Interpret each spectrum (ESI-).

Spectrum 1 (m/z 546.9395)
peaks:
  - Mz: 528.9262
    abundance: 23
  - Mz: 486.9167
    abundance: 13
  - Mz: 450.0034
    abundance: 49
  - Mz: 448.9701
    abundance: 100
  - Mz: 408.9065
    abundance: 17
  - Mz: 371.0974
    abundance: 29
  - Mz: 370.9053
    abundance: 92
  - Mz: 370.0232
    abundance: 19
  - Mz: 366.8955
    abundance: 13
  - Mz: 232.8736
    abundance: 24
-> Likely inorganic or metal-containing ion. Estimated probability 0.65. CE 35.

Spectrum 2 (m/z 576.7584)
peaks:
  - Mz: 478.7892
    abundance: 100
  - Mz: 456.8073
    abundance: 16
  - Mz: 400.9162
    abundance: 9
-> Likely inorganic or metal-containing ion. Estimated probability 0.80. CE 35.

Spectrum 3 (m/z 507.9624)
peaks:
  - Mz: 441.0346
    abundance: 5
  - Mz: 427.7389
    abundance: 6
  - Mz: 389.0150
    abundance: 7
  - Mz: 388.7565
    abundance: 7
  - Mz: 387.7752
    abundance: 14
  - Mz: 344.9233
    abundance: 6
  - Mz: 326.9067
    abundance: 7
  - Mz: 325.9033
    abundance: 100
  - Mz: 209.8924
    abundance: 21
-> Likely inorganic or metal-containing ion. Estimated probability 0.65. CE 35.

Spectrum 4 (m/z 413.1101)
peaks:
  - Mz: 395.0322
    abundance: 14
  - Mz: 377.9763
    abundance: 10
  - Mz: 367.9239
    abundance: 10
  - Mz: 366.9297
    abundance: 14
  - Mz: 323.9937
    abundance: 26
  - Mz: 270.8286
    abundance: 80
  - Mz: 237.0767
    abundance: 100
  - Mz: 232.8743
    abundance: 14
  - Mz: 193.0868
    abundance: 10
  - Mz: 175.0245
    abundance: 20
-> Best ion formula, uncertain: C18H21O11-. Some main peaks are unassigned, so the spectrum may be mixed. CE 35.

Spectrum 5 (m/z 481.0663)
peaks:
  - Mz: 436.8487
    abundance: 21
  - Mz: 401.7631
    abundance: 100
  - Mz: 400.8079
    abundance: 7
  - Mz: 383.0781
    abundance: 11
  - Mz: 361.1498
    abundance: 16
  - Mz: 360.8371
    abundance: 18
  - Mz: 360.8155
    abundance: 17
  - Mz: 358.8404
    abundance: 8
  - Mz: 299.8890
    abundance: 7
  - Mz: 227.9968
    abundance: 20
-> Likely inorganic or metal-containing ion. Estimated probability 0.65. CE 35.

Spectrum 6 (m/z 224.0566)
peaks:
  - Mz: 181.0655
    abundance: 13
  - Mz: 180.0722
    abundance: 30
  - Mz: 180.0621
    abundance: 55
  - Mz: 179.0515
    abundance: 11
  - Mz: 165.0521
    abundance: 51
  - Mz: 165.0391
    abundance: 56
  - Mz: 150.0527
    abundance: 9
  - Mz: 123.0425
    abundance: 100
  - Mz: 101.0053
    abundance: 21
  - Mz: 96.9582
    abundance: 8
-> Likely formula C10H11NO5 ([M-H]-, ion C10H10NO5-). Some main peaks are unassigned, so the spectrum may be mixed. CE 35.

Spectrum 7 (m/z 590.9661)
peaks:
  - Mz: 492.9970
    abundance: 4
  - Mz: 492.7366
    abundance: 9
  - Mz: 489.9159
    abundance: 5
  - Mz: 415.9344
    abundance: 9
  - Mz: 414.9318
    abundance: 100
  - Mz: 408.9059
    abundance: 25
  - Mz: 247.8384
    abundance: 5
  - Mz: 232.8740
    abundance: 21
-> Likely inorganic or metal-containing ion. Estimated probability 0.65. CE 35.

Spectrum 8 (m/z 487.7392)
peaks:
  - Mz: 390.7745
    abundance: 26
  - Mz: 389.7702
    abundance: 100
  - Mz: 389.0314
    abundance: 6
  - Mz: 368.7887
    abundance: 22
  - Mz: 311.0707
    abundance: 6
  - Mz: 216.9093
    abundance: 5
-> Likely inorganic or metal-containing ion. Estimated probability 0.80. CE 35.

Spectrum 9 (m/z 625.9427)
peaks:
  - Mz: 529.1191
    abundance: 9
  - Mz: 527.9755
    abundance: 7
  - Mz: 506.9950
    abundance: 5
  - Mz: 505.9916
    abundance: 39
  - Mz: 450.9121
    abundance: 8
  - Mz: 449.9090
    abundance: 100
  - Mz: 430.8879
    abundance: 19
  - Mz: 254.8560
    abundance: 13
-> Likely inorganic or metal-containing ion. Estimated probability 0.65. CE 35.

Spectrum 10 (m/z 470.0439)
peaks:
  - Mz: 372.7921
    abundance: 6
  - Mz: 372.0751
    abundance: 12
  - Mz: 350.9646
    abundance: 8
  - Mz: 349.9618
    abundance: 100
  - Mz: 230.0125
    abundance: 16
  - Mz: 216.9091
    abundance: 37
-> Likely inorganic or metal-containing ion. Estimated probability 0.65. CE 35.

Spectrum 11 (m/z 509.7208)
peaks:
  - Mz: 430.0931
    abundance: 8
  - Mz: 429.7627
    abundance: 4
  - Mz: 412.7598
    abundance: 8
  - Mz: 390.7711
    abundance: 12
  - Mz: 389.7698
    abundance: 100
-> Likely inorganic or metal-containing ion. Estimated probability 0.80. CE 35.

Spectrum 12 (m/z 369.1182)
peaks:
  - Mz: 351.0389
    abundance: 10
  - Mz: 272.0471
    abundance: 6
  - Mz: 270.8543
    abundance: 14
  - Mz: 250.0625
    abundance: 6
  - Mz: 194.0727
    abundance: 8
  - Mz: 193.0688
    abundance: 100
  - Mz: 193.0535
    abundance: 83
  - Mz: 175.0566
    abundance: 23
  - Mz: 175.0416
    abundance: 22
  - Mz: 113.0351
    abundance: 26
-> Best ion formula, uncertain: C17H21O9-. Some main peaks are unassigned, so the spectrum may be mixed. CE 35.

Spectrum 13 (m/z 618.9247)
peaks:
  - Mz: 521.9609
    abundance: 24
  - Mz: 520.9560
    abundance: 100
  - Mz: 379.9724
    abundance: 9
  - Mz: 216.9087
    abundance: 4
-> Likely inorganic or metal-containing ion. Estimated probability 0.65. CE 35.

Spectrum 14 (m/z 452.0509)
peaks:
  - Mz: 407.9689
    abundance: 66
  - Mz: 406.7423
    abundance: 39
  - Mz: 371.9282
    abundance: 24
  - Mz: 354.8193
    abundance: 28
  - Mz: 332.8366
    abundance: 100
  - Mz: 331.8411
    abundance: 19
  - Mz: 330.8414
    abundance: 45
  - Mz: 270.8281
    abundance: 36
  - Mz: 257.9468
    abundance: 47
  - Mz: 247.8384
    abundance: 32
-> Likely inorganic or metal-containing ion. Estimated probability 0.65. CE 35.

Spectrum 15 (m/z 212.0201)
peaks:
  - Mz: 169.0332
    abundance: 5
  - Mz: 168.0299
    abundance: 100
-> Likely formula C8H7NO6 ([M-H]-, ion C8H6NO6-). Estimated probability 0.87. CE 35.
Peak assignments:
- 168.0299 C7H6NO4- (CO2 lost)
Structure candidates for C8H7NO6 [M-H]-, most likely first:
- O=C(O)c1[nH]c(C(=O)O)c2c1OCCO2, p=0.26
- something else, p=0.74

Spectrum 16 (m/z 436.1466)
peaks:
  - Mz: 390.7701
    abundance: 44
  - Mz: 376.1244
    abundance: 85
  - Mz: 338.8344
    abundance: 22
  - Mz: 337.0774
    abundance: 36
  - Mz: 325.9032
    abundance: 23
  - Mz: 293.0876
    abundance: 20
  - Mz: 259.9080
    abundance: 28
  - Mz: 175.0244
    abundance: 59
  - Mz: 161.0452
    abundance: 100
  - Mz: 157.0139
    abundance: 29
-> Best ion formula, uncertain: C17H26NO12-. Estimated probability 0.81. CE 35.
Peak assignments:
- 157.0139 C6H5O5-
- 161.0452 C6H9O5-
- 175.0244 C6H7O6-
- 293.0876 C11H17O9-
- 337.0774 C12H17O11- (C5H9NO lost)
- 376.1244 C15H22NO10- (C2H4O2 lost)

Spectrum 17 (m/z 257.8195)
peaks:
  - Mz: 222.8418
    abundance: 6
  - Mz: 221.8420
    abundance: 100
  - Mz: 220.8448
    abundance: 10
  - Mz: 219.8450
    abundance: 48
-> Likely inorganic or metal-containing ion. Estimated probability 0.80. CE 35.

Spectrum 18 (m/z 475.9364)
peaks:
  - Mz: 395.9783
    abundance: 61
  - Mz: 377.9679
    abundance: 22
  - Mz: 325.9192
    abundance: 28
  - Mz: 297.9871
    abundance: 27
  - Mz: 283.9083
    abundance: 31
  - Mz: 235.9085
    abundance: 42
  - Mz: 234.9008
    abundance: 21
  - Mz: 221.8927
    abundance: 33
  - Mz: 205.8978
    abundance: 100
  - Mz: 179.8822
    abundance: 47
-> Likely inorganic or metal-containing ion. Estimated probability 0.65. CE 35.

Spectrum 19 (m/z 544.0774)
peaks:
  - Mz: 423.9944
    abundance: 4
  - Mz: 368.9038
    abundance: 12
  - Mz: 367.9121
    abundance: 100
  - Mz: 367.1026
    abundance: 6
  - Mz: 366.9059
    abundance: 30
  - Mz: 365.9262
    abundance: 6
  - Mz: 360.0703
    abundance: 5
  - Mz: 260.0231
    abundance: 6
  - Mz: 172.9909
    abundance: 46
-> Likely inorganic or metal-containing ion. Estimated probability 0.65. CE 35.

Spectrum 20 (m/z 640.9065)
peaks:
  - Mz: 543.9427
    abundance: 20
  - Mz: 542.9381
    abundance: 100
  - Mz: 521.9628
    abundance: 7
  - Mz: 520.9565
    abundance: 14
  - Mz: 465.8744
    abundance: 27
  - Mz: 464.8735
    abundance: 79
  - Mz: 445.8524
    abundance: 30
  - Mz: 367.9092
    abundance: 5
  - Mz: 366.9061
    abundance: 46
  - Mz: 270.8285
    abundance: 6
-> Likely inorganic or metal-containing ion. Estimated probability 0.65. CE 35.

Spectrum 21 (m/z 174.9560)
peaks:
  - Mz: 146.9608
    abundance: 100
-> Likely inorganic or metal-containing ion. Estimated probability 0.80. CE 35.

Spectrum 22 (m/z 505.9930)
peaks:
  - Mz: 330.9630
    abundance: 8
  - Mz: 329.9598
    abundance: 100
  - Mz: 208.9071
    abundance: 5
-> Likely inorganic or metal-containing ion. Estimated probability 0.65. CE 35.

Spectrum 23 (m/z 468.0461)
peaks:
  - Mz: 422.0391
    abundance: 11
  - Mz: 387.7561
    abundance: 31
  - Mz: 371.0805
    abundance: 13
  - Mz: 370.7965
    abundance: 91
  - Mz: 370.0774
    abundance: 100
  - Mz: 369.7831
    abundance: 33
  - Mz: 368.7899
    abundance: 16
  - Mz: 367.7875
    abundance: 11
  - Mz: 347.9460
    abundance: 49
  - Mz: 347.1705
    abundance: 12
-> Likely inorganic or metal-containing ion. Estimated probability 0.80. CE 35.

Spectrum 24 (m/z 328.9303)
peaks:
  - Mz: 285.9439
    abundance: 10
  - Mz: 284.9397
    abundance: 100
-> Likely inorganic or metal-containing ion. Estimated probability 0.80. CE 35.

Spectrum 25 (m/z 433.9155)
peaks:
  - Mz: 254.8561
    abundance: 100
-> Likely inorganic or metal-containing ion. Estimated probability 0.65. CE 35.

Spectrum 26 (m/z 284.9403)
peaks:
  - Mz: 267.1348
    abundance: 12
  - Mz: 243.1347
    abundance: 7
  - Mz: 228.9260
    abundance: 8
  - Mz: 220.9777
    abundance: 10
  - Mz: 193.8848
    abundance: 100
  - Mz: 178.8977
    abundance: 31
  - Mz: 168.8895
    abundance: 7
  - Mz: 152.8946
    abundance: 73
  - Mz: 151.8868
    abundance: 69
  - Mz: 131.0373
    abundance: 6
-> Likely inorganic or metal-containing ion. Estimated probability 0.65. CE 35.

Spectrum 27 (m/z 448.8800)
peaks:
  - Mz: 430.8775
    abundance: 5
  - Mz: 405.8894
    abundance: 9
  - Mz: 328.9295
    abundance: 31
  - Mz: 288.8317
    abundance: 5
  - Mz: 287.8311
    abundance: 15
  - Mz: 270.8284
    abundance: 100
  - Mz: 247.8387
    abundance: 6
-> Likely inorganic or metal-containing ion. Estimated probability 0.65. CE 35.

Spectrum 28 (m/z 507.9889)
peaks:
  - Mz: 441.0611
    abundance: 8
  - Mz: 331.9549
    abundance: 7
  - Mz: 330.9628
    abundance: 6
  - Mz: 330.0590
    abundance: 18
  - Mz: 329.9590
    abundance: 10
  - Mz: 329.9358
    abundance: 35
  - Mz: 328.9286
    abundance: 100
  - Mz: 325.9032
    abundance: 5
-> Likely inorganic or metal-containing ion. Estimated probability 0.65. CE 35.

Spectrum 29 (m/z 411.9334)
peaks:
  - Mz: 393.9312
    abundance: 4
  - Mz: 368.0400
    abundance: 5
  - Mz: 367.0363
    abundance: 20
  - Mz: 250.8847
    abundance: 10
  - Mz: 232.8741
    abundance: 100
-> Likely inorganic or metal-containing ion. Estimated probability 0.80. CE 35.

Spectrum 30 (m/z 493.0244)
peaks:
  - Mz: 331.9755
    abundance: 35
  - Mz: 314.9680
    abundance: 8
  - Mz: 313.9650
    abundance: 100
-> Likely inorganic or metal-containing ion. Estimated probability 0.80. CE 35.

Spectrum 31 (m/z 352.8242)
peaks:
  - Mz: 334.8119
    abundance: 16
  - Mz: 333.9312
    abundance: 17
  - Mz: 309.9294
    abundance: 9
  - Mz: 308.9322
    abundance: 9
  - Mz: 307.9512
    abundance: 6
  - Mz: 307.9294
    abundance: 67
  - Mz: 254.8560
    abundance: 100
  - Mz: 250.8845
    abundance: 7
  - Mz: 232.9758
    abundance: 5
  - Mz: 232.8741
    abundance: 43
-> Likely inorganic or metal-containing ion. Estimated probability 0.65. CE 35.

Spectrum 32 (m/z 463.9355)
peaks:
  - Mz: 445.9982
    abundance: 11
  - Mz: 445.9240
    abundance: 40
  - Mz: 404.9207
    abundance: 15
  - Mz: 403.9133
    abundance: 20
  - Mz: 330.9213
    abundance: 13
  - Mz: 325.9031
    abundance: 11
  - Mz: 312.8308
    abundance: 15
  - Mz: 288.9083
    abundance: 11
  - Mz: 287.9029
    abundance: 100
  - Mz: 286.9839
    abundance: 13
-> Likely inorganic or metal-containing ion. Estimated probability 0.65. CE 35.

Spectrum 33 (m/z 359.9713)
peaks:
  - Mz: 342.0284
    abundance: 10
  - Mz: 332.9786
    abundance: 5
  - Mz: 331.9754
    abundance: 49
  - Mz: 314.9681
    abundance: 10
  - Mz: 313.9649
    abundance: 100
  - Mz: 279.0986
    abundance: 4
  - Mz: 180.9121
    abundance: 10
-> Likely inorganic or metal-containing ion. Estimated probability 0.65. CE 35.

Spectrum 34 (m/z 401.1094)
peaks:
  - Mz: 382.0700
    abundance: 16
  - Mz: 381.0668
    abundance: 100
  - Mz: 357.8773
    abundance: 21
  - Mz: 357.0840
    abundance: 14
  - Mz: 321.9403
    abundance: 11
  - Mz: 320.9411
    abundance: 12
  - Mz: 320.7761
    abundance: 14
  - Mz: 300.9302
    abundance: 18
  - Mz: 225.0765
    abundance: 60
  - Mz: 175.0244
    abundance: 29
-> Best ion formula, uncertain: C17H21O11-. Some main peaks are unassigned, so the spectrum may be mixed. CE 35.
